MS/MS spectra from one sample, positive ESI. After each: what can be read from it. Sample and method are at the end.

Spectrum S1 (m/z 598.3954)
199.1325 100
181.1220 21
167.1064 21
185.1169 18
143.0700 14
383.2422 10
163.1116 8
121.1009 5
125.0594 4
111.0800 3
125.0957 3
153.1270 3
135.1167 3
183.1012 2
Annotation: [M+NH4]+ of C32H52O9, probably ADC toxin 1, CCC1CC2CCC(O2)C(C)C(=O)OC(CC)CC2CCC(O2)C(C)C(=O)OC(C)CC2CCC(O2)C(C)C(=O)O1. Retention 446 s.
Chance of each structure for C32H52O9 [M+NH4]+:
ADC toxin 1, CCC1CC2CCC(O2)C(C)C(=O)OC(CC)CC2CCC(O2)C(C)C(=O)OC(C)CC2CCC(O2)C(C)C(=O)O1 (0.78)
not listed (0.22)
Peak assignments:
121.1009: C9H13+
125.0594: C7H9O2+
143.0700: C7H11O3+
163.1116: C11H15O+
167.1064: C10H15O2+
181.1220: C11H17O2+
185.1169: C10H17O3+
199.1325: C11H19O3+
383.2422: C21H35O6+

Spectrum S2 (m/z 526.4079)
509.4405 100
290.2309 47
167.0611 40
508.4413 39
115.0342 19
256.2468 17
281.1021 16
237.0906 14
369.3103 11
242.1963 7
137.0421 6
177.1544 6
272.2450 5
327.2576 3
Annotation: Tentative composition C30H56NO6+. This scan alone may not settle the call. Much of the strong signal is not assigned to this ion. Retention 448 s.

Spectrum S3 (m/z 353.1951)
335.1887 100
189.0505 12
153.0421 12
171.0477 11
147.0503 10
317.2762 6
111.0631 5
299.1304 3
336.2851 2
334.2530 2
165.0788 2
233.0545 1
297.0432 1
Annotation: Composition C19H29O6+; not identified further. This scan alone may not settle the call. Retention 448 s.

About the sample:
Source given for the study: soil microbial community
Mass spectrometer: LTQ Orbitrap Velos Pro
Study design: Arid grassland soil was dried at 45 C for 7 days to simulate summer drought, then wet to 19% water content. The soil lipidome was profiled over the first 180 min after wet-up, compared with the dry soil at 0 min.
Sample metadata: method: LC-MS/MS positive mode, reversed-phase lipidomics; material: arid grassland soil; treatment: rewetting with water to 19% gravimetric water; time: 180 min after wet-up
Dataset: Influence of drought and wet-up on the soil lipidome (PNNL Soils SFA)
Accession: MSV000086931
